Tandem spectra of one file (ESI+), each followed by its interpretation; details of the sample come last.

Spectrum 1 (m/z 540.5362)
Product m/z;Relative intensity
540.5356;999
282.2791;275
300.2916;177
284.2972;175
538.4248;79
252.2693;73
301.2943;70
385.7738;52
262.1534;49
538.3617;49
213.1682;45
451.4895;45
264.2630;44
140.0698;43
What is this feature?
Tentative composition C34H70NO3+. RT = 10.8 min

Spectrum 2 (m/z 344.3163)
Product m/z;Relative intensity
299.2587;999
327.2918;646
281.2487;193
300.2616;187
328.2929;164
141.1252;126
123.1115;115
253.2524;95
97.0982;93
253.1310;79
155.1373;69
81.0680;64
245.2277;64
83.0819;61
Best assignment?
Ion formula C20H42NO3+; adduct and structure open. A better scan would help confirm this. RT = 10.7 min

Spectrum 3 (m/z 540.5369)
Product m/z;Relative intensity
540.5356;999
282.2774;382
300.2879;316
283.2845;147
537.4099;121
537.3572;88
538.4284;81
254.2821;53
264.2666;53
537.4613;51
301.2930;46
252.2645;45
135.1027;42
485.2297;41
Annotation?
Tentative composition C34H70NO3+. RT = 11.0 min

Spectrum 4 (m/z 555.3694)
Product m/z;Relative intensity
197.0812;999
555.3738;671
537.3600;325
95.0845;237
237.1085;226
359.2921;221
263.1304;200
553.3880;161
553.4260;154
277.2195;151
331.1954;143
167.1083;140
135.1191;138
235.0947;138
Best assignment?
Unknown. RT = 11.0 min

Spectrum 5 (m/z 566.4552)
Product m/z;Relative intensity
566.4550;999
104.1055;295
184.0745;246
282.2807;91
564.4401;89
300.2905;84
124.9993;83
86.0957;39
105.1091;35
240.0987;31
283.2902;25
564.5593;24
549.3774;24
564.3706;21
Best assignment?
Ion formula C30H65NO6P+; adduct and structure open. RT = 10.8 min

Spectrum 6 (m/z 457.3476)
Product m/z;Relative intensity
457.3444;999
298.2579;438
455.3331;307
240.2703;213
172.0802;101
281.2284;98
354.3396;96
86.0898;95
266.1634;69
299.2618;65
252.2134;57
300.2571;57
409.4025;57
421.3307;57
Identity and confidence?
Tentative composition C25H49N2O3S+. A better scan would help confirm this. RT = 11.2 min

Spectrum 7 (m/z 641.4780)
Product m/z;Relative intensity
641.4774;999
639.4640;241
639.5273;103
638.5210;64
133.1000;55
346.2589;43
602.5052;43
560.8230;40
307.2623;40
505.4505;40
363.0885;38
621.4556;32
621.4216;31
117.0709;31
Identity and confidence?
Tentative composition C40H65O6+. RT = 11.1 min

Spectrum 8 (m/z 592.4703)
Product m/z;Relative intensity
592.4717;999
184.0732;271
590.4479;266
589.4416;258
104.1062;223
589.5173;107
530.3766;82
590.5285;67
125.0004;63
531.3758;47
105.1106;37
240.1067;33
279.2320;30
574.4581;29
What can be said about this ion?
Likely the lipid LPC O-24:1 (C32H66NO6P, [M+H]+). RT = 10.9 min

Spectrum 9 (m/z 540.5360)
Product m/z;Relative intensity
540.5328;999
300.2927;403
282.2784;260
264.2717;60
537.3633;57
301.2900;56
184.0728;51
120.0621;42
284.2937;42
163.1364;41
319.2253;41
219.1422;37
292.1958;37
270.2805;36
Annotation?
Tentative composition C34H70NO3+. RT = 10.8 min

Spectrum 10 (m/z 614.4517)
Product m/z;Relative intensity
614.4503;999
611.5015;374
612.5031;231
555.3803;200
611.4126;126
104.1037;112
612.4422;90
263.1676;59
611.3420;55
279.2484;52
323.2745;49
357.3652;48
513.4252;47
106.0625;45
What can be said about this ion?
Ion formula C32H66NNaO6P+; adduct and structure open. Another ion of the same compound would help confirm this. RT = 11.0 min

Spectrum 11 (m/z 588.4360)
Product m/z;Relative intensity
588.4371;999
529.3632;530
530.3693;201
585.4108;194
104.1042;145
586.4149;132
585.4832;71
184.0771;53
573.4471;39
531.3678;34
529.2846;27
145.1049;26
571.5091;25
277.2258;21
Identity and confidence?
A weak lead: LPC O-22:0, C30H64NO6P, [M+Na]+. RT = 10.8 min.
Peak assignments: 588.4371: C30H64NNaO6P+ (precursor); 529.3632: C27H55NaO6P+ (C3H9N lost)

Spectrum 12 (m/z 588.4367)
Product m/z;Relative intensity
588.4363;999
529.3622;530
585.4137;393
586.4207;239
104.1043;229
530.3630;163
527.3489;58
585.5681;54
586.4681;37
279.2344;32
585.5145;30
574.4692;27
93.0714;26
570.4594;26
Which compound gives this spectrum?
Likely the lipid LPC O-22:0 (C30H64NO6P, [M+Na]+). RT = 10.8 min

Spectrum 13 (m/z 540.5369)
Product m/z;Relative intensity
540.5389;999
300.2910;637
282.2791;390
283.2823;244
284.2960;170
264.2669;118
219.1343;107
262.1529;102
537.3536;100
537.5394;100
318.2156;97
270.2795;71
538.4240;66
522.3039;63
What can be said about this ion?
Not annotated. RT = 11.0 min

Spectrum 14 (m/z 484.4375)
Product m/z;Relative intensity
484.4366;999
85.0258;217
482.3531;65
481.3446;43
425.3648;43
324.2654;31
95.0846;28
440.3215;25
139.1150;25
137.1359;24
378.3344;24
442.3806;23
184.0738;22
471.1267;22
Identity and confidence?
Tentative composition C29H58NO4+. RT = 10.7 min

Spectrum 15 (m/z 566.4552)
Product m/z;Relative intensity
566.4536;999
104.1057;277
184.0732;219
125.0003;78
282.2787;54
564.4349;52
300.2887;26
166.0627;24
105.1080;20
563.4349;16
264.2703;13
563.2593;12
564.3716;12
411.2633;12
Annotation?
Ion formula C30H65NO6P+; adduct and structure open. RT = 10.8 min.
Peak assignments: 566.4536: C30H65NO6P+ (precursor); 300.2887: C18H38NO2+; 282.2787: C18H36NO+; 184.0732: C5H15NO4P+; 166.0627: C5H13NO3P+; 125.0003: C2H6O4P+

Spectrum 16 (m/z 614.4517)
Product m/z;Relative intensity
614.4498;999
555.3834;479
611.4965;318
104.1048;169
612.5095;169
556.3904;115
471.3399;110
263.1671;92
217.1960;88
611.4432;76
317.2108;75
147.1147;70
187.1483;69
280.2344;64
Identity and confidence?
Ion formula C32H66NNaO6P+; adduct and structure open. Another ion of the same compound would help confirm this. RT = 11.0 min

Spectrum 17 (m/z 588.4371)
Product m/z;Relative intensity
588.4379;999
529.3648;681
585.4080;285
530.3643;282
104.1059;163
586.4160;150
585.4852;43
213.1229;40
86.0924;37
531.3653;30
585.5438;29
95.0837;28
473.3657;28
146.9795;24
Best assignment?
Tentative composition C30H64NNaO6P+. A better scan would help confirm this. RT = 10.8 min

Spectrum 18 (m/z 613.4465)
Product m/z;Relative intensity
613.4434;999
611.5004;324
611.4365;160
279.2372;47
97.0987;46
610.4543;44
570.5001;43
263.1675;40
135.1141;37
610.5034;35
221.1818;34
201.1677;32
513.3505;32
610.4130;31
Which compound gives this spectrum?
Tentative composition C38H61O6+. A better scan would help confirm this. RT = 10.8 min

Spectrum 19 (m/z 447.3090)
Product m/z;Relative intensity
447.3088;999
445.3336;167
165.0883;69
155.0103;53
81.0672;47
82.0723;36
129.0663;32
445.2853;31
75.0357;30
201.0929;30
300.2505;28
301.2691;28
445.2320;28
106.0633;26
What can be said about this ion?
Tentative composition C27H43O5+. A better scan would help confirm this. RT = 10.9 min

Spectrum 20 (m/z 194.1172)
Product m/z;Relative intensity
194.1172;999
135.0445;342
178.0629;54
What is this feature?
Tentative composition C11H16NO2+. A better scan would help confirm this. RT = 11.0 min.
Peak assignments: 194.1172: C11H16NO2+ (precursor); 135.0445: C8H7O2+ (C3H9N lost)

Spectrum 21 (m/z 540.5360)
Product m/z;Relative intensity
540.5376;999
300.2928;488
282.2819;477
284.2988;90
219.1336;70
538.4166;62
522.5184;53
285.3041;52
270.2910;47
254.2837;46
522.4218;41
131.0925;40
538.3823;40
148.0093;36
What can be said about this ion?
Not annotated. RT = 10.8 min

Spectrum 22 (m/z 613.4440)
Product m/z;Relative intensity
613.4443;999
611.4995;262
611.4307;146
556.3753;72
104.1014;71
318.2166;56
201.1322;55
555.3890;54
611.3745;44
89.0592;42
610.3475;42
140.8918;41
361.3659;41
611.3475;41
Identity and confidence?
Small ions: 89.0592 C4H9O2+. RT = 10.8 min

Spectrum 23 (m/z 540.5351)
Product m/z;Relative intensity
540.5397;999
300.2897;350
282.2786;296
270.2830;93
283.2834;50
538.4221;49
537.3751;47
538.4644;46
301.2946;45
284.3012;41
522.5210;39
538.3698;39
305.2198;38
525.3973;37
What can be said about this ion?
Candidate ion formulas, none certain: C34H70NO3+ 0.83. Top candidate: [M+H]+ of C34H69NO3. If C34H70NO3+: peaks explained: 522.5210 C34H68NO2+, 300.2897 C18H38NO2+, 282.2786 C18H36NO+. Neutral losses: H2O to 522.5210. RT = 11.0 min

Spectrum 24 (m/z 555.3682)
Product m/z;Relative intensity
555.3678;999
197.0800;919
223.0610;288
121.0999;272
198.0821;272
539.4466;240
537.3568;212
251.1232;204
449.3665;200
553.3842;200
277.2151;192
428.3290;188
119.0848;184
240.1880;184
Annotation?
Tentative composition C34H51O6+. RT = 11.0 min

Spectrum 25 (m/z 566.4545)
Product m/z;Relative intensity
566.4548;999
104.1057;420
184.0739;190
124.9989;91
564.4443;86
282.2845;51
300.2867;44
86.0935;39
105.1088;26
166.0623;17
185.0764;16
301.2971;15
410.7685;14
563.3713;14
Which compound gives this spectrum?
Ion formula C30H65NO6P+; adduct and structure open. A better scan would help confirm this. RT = 10.8 min

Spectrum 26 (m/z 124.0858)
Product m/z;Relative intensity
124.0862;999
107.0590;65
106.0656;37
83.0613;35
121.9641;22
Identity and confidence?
Reads as inorganic or metal-containing ion. A better scan would help confirm this. RT = 10.7 min

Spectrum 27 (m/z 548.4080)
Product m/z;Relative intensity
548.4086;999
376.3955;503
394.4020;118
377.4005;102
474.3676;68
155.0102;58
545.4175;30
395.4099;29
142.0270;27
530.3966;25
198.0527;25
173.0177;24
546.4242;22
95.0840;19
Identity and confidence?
Tentative composition C29H59NO6P+. RT = 10.7 min

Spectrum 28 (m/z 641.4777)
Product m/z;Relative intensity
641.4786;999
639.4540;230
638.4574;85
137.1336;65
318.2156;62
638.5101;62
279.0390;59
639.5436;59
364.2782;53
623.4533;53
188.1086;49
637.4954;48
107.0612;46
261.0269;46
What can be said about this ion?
Tentative composition C40H65O6+. A better scan would help confirm this. RT = 11.1 min

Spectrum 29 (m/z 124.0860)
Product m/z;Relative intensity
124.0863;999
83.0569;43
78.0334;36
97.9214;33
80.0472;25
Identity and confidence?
Reads as inorganic or metal-containing ion. A better scan would help confirm this. RT = 10.7 min

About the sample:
Organism: Mus musculus
Instrument: maXis
Study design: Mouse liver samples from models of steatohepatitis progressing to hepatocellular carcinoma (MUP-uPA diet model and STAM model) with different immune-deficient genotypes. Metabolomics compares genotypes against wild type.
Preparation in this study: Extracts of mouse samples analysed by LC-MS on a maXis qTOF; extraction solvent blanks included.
Sample metadata: genotype: Iga knockout; model: MUP-uPA
Dataset: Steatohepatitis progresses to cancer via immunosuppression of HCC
